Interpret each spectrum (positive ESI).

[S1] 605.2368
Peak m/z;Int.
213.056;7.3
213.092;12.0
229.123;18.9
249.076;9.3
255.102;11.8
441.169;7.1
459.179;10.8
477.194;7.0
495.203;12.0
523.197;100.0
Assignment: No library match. Tentative formulas, best first: C34H37O10+ 0.17. Losses from the precursor: C6H10O4 to 459.179. Eluted at 3.5 min.

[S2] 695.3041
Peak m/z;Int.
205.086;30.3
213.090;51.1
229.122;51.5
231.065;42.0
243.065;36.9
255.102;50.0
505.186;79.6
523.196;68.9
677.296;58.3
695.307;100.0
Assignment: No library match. Tentative formulas, best first: C36H48NaO12+ 0.56; C38H47O12+ 0.37. The first would be C36H48O12 as [M+Na]+. If C36H48NaO12+: main product ions: 677.296 C36H46NaO11+, 505.186 C27H30NaO8+, 255.102 C16H15O3+, 243.065 C14H11O4+, 231.065 C13H11O4+, 229.122 C15H17O2+, 213.090 C14H13O2+, 205.086 C12H13O3+. Losses from the precursor: H2O to 677.296. Eluted at 3.6 min.

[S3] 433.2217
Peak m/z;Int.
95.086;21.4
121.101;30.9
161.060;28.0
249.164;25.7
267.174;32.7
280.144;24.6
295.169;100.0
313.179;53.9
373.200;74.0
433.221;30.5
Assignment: C24H33O7+; most likely C24H32O7 as [M+H]+. No structure assigned. Estimated probability 0.82. Eluted at 3.7 min.
Chance of each structure for C24H32O7 [M+H]+: Gelomulide O, CC(=O)OC1CC(OC(C)=O)C2(C)C(CCC34OC3C3=C(C)C(=O)OC3CC42)C1(C)C, p=0.07 | 7-o-acetylpseurata c, C=C1C(=O)C23C(OC(C)=O)CC4C(C)(C)C(OC(C)=O)CCC4(C)C2CC(=O)C1C3O, p=0.05 | none of these, p=0.88
Peaks: 95.086: C7H11+ | 121.101: C9H13+ | 161.060: C10H9O2+ | 249.164: C19H21+ | 267.174: C19H23O+ | 295.169: C20H23O2+ | 313.179: C20H25O3+ | 373.200: C22H29O5+ | 433.221: C24H33O7+ precursor

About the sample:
Species: Garcinia hanburyi
Instrument: Q Exactive
Study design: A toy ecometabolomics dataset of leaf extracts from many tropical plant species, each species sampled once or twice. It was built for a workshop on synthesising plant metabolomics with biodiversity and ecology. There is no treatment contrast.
Sample metadata: method: Q Exactive, reverse phase C18, ESI positive; extract: ethyl acetate (100%); material: leaves
Study: sdiv ecometabolomics toydataset
Keywords: ecometabolomics
